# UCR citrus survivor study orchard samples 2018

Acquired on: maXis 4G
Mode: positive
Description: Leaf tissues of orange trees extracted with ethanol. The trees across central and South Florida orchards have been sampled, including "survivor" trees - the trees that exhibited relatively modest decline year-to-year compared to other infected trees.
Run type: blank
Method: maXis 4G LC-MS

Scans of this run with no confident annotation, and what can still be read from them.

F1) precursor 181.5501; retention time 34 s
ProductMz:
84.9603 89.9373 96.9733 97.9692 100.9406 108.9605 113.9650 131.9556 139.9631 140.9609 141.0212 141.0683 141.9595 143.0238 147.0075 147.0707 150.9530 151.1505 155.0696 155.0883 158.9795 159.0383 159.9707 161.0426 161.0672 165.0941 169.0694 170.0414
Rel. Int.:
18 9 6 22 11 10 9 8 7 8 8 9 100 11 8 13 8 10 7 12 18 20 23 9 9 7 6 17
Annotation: Reads as inorganic or metal-containing ion. This scan alone may not settle the call. (p = 0.76)

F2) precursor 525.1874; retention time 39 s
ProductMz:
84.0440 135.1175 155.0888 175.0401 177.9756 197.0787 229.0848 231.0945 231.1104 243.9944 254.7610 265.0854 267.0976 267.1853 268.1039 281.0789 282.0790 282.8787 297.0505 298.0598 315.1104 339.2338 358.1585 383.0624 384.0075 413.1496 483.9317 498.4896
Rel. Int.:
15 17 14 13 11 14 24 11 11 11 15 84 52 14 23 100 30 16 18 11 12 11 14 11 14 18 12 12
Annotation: By mass alone: 135.1175 C10H15+, 84.0440 C4H6NO+.

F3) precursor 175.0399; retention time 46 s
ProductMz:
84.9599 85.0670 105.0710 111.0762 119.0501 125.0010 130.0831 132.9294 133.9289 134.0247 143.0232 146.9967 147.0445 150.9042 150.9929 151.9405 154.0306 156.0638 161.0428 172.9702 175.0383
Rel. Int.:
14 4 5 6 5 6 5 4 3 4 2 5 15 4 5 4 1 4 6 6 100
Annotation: Best ion formula, uncertain: C10H7O3+. This scan alone may not settle the call.

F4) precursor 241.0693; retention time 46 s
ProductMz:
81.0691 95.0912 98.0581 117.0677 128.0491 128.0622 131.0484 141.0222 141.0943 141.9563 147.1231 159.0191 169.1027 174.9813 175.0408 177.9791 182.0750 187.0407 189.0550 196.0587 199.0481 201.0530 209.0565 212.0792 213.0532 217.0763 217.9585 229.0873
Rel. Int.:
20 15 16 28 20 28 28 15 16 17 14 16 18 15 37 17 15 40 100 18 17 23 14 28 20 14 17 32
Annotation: By mass alone: 81.0691 C6H9+.

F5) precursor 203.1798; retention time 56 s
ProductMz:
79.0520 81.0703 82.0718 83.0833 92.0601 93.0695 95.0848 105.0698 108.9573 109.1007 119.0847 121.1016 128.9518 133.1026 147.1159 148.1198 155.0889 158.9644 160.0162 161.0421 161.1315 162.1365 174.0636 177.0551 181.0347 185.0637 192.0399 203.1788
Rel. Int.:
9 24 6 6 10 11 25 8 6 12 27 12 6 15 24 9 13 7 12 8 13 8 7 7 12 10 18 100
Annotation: Ion formula C15H23+; adduct and structure open.

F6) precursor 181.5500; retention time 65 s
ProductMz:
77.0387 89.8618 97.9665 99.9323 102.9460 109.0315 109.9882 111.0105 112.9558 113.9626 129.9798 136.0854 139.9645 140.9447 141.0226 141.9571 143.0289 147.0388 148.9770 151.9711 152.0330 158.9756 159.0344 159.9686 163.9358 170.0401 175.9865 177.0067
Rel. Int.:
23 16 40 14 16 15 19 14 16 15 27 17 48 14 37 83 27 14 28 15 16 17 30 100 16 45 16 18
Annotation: Reads as inorganic or metal-containing ion. This scan alone may not settle the call. (p = 0.77)

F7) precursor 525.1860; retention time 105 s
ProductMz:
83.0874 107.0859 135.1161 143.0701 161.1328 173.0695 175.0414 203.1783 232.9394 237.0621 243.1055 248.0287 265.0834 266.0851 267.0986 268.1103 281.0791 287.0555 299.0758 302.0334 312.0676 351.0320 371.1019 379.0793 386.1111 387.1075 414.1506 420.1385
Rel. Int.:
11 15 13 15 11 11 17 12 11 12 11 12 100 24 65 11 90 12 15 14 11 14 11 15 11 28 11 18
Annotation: By mass alone: 161.1328 C12H17+, 135.1161 C10H15+, 107.0859 C8H11+.

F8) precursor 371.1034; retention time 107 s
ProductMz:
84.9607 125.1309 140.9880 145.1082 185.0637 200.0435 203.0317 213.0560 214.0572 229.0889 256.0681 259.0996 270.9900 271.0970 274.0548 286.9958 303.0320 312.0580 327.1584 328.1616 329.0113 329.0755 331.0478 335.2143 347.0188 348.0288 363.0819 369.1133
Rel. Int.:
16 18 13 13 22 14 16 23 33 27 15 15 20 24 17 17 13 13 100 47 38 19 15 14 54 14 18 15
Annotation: By mass alone: 145.1082 C5H13N4O+.

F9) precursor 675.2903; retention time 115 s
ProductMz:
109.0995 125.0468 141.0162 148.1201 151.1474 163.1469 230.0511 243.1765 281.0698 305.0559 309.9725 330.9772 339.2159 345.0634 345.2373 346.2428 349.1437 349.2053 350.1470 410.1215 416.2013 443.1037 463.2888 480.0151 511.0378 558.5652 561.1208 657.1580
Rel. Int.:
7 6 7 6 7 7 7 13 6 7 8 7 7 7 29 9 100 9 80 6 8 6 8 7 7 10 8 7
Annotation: Likely formula C20H22O4 ([2M+Na]+, ion C40H44NaO8+). This ion alone may not settle the call. (p = 0.86).
Assigned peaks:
- 141.0162 C4H6NaO4+
- 151.1474 C11H19+
- 349.1437 C22H21O4+
- 350.1470 C20H23NaO4+•

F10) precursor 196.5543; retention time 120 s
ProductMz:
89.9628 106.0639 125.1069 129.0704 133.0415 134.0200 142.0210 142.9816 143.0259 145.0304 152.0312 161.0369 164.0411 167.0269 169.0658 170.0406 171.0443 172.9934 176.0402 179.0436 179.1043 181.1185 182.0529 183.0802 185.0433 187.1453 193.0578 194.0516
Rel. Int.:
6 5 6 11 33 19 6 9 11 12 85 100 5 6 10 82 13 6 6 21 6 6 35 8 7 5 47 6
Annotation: Unknown.

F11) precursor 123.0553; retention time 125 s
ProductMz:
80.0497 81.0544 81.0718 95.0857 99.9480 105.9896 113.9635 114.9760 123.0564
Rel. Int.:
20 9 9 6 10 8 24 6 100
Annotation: Best ion formula, uncertain: C6H7N2O+.

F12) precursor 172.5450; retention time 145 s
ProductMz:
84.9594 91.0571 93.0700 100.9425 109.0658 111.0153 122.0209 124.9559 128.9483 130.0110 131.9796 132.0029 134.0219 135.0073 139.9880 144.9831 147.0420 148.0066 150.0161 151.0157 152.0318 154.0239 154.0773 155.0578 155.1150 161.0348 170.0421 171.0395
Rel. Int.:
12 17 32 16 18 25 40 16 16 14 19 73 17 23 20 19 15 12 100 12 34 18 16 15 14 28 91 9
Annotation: Unassigned.

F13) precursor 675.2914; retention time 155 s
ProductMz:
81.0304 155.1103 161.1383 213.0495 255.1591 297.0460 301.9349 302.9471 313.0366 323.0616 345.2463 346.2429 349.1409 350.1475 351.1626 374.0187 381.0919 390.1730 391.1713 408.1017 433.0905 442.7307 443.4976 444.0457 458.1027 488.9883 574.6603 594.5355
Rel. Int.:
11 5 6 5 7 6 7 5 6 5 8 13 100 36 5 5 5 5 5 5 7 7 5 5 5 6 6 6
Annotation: Best ion formula, uncertain: C40H44NaO8+. This ion alone may not settle the call. (p = 0.59).
Assigned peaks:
- 81.0304 C3H6NaO+
- 255.1591 C14H23O4+
- 349.1409 C20H22NaO4+
- 350.1475 C20H23NaO4+•
- 391.1713 C19H28NaO7+

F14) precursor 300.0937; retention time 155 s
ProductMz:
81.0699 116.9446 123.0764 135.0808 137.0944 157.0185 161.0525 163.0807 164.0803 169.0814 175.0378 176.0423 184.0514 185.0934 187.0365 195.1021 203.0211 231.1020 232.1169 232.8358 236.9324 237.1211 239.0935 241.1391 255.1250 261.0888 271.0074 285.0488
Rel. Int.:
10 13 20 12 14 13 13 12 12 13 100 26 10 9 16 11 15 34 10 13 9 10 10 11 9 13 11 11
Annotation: By mass alone: 81.0699 C6H9+.

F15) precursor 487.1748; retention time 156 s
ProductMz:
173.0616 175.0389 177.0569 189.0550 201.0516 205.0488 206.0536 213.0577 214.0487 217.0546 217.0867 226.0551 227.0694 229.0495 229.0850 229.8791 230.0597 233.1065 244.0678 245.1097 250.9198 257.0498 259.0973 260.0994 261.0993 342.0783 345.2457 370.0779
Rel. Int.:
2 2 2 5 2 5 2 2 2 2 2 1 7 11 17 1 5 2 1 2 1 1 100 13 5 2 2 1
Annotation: Ranked ion formulas (unconfirmed): C21H31N2O9S+ (score 0.21, explains 94%).

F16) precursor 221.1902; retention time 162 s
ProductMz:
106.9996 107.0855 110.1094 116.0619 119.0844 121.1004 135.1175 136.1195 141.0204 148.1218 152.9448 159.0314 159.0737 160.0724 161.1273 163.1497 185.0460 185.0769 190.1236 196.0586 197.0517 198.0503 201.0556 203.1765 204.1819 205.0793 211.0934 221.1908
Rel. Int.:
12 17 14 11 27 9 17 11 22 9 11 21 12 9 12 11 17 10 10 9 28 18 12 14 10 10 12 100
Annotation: Ion formula C15H25O+; adduct and structure open.

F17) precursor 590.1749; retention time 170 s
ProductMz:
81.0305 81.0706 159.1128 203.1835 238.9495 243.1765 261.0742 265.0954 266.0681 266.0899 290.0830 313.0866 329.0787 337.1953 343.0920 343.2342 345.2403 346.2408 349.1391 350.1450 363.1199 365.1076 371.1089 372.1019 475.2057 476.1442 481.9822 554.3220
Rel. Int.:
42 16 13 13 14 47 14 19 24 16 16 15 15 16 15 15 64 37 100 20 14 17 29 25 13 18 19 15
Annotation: Neutral losses: C12H20O10 to 266.0681. By mass alone: 159.1128 C7H15N2O2+, 81.0706 C6H9+.

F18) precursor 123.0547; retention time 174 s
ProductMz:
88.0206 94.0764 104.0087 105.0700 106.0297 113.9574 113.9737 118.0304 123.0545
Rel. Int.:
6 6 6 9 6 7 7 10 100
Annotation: Best ion formula, uncertain: C6H7N2O+. This scan alone may not settle the call.

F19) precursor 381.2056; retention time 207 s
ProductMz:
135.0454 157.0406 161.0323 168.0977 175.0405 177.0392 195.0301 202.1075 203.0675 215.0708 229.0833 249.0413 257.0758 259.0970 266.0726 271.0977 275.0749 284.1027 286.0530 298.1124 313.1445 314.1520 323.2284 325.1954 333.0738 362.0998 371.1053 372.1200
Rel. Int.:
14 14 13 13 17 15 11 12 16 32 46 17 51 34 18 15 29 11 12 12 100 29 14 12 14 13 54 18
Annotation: Best ion formula, uncertain: C24H29O4+. Some main peaks are unassigned, so the spectrum may be mixed.
